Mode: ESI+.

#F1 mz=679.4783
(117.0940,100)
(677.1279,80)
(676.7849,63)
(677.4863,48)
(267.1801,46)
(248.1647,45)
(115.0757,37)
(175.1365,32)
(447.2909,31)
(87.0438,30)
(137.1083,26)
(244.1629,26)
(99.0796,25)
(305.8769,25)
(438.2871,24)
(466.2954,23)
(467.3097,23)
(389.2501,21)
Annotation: Fragments with one fitting formula: 115.0757 C6H11O2+, 87.0438 C4H7O2+. Formula: undetermined. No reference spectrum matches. Observed at 9.7 min.

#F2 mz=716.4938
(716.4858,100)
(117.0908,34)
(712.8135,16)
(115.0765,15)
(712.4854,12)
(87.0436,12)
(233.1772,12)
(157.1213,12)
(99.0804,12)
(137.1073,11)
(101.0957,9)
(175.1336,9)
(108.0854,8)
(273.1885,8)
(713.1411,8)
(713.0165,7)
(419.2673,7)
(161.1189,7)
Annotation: Fragments with one fitting formula: 137.1073 C8H13N2+, 117.0908 C6H13O2+, 101.0957 C6H13O+, 99.0804 C6H11O+, 87.0436 C4H7O2+. Formula: undetermined. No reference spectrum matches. Observed at 9.5 min.

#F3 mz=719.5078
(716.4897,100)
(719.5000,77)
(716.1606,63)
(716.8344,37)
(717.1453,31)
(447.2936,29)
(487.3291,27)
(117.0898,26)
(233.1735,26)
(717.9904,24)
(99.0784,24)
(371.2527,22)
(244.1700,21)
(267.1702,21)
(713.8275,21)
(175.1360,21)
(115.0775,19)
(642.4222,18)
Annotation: Formula: undetermined. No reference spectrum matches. Observed at 9.9 min.

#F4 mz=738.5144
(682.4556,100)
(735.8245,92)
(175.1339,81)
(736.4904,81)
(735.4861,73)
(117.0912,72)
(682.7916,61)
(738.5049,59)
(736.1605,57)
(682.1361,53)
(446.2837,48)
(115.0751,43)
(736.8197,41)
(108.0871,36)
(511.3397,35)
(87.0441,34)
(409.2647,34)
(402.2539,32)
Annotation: Fragments with one fitting formula: 117.0912 C6H13O2+, 115.0751 C6H11O2+, 87.0441 C4H7O2+. Formula: undetermined. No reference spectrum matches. Observed at 9.5 min.

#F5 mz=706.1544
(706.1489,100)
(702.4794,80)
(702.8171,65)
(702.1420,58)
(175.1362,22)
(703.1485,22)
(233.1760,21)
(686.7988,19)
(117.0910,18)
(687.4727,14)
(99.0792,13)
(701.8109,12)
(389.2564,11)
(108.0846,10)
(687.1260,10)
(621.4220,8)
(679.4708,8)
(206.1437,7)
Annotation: Fragments with one fitting formula: 117.0910 C6H13O2+. Formula: undetermined. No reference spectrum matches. Observed at 9.8 min.

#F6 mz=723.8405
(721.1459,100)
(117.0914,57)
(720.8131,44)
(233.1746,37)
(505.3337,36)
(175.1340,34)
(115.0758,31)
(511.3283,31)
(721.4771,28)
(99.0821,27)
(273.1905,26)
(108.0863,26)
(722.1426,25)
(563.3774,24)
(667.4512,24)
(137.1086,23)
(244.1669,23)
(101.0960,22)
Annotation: Fragments with one fitting formula: 117.0914 C6H13O2+, 115.0758 C6H11O2+, 101.0960 C6H13O+. Formula: undetermined. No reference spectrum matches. Observed at 9.5 min.

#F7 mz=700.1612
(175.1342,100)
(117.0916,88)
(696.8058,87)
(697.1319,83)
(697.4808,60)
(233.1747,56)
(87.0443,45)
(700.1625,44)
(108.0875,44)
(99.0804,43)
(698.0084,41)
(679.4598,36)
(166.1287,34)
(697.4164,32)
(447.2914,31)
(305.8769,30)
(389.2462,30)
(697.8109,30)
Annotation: Fragments with one fitting formula: 99.0804 C6H11O+, 87.0443 C4H7O2+. Formula: undetermined. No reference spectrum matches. Observed at 9.7 min.

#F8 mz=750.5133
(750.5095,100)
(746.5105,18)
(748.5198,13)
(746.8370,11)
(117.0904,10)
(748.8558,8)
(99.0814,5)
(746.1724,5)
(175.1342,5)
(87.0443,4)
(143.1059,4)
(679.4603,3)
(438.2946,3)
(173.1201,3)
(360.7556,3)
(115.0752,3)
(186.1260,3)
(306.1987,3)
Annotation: Fragments with one fitting formula: 115.0752 C6H11O2+, 87.0443 C4H7O2+. Formula: undetermined. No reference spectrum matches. Observed at 9.7 min.

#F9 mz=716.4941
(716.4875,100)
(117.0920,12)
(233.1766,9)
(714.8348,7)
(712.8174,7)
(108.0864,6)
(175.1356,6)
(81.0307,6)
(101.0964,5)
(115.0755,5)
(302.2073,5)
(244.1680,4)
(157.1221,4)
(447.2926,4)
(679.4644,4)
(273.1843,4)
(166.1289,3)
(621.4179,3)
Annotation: Fragments with one fitting formula: 157.1221 C9H17O2+, 115.0755 C6H11O2+, 101.0964 C6H13O+. Formula: undetermined. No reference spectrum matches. Observed at 9.5 min.

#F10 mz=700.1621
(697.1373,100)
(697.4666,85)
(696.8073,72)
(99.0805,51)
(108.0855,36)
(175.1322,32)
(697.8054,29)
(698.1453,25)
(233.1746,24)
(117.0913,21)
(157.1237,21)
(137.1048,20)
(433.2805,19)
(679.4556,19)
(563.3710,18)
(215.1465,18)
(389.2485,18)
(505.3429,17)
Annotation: Fragments with one fitting formula: 117.0913 C6H13O2+, 99.0805 C6H11O+. Formula: undetermined. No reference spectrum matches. Observed at 9.6 min.

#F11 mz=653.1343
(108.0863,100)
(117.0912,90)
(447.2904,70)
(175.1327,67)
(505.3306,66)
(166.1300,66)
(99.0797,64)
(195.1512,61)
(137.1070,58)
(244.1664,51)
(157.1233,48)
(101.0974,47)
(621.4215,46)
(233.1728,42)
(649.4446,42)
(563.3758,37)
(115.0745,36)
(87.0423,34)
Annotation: Fragments with one fitting formula: 137.1070 C8H13N2+, 117.0912 C6H13O2+. Formula: undetermined. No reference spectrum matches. Observed at 9.5 min.

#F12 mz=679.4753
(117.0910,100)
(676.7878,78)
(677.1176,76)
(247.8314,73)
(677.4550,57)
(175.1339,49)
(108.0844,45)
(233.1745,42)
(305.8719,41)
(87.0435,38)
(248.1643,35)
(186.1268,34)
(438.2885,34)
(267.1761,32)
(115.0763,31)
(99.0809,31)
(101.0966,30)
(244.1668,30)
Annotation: Fragments with one fitting formula: 117.0910 C6H13O2+, 101.0966 C6H13O+, 99.0809 C6H11O+, 87.0435 C4H7O2+. Formula: undetermined. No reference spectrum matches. Observed at 9.7 min.

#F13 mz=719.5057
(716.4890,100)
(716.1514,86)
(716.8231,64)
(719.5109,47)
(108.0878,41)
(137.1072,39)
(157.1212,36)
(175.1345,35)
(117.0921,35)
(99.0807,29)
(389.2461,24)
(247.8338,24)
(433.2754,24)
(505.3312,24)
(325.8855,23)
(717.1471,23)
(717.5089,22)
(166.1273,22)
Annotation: Fragments with one fitting formula: 137.1072 C8H13N2+, 99.0807 C6H11O+. Formula: undetermined. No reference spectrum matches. Observed at 9.9 min.

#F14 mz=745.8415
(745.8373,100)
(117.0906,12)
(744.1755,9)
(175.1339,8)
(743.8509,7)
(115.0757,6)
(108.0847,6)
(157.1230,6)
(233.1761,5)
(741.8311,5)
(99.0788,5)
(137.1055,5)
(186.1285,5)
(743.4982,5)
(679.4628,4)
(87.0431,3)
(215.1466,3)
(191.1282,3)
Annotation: Fragments with one fitting formula: 117.0906 C6H13O2+, 115.0757 C6H11O2+, 87.0431 C4H7O2+. Formula: undetermined. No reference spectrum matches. Observed at 9.4 min.

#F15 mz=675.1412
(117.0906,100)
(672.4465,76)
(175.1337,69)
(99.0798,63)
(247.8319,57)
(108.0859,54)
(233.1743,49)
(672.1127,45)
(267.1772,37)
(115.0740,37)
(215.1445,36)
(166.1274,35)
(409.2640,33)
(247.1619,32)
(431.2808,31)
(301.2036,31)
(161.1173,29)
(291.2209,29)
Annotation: Fragments with one fitting formula: 161.1173 C8H17O3+, 117.0906 C6H13O2+. Formula: undetermined. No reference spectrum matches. Observed at 9.4 min.

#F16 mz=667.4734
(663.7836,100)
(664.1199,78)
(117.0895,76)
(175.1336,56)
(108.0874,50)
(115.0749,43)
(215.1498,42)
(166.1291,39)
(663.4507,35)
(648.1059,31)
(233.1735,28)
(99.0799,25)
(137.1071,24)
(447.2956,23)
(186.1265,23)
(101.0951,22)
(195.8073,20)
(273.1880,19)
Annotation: Fragments with one fitting formula: 137.1071 C8H13N2+. Formula: undetermined. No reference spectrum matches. Observed at 9.4 min.

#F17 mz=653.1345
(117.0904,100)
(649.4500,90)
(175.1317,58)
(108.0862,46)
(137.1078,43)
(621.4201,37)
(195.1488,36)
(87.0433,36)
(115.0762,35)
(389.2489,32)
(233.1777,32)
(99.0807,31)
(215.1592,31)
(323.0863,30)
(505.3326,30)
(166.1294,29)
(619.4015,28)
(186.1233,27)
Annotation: Fragments with one fitting formula: 137.1078 C8H13N2+, 99.0807 C6H11O+, 87.0433 C4H7O2+. Formula: undetermined. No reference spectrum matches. Observed at 9.5 min.

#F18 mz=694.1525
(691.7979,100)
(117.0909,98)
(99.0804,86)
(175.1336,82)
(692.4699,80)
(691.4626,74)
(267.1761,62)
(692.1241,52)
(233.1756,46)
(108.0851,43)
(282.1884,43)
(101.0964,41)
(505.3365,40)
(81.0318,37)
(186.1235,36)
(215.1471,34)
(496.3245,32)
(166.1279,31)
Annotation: Fragments with one fitting formula: 117.0909 C6H13O2+, 101.0964 C6H13O+, 99.0804 C6H11O+. Formula: undetermined. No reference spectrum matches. Observed at 9.6 min.

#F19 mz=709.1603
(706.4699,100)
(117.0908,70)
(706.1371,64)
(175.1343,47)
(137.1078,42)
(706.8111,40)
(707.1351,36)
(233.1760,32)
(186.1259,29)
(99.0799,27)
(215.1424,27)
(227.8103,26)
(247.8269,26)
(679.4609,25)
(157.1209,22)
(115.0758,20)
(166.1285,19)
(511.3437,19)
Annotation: Fragments with one fitting formula: 137.1078 C8H13N2+, 117.0908 C6H13O2+, 115.0758 C6H11O2+. Formula: undetermined. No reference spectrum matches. Observed at 9.5 min.

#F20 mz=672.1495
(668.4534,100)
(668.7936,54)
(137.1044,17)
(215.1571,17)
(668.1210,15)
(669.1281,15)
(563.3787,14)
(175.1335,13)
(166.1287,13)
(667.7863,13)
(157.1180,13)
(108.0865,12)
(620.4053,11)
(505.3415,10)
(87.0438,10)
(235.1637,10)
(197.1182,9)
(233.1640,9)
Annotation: Fragments with one fitting formula: 87.0438 C4H7O2+. Formula: undetermined. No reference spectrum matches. Observed at 9.7 min.

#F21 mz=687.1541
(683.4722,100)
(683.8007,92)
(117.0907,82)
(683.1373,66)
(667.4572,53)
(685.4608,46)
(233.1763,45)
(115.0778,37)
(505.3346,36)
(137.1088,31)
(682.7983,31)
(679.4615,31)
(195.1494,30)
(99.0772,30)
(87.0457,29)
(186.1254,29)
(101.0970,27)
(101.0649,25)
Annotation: Fragments with one fitting formula: 117.0907 C6H13O2+. Formula: undetermined. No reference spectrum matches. Observed at 9.6 min.

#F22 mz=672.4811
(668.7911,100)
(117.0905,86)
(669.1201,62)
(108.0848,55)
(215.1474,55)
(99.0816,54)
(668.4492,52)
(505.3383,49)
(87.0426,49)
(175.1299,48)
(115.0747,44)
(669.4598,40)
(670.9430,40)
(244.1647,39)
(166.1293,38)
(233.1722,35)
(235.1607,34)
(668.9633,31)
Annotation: Formula: undetermined. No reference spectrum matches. Observed at 9.7 min.

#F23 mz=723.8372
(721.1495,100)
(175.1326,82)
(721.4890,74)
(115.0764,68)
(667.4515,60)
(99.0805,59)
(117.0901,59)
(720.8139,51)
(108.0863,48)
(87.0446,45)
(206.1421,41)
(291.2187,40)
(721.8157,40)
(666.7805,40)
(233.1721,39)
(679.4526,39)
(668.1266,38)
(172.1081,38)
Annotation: Fragments with one fitting formula: 99.0805 C6H11O+, 87.0446 C4H7O2+. Formula: undetermined. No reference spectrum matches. Observed at 9.5 min.

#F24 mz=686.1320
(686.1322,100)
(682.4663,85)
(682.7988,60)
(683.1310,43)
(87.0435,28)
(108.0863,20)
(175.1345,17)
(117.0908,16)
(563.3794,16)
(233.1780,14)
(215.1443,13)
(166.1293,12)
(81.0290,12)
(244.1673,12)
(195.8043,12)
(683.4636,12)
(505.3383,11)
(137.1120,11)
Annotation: Fragments with one fitting formula: 117.0908 C6H13O2+, 87.0435 C4H7O2+. Formula: undetermined. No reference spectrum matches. Observed at 9.7 min.

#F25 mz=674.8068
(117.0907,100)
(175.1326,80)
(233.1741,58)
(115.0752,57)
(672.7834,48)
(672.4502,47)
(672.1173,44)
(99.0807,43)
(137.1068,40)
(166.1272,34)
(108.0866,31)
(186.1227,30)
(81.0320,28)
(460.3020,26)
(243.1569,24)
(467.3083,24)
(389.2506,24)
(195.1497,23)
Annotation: Fragments with one fitting formula: 137.1068 C8H13N2+, 117.0907 C6H13O2+, 115.0752 C6H11O2+, 99.0807 C6H11O+. Formula: undetermined. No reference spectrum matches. Observed at 9.4 min.
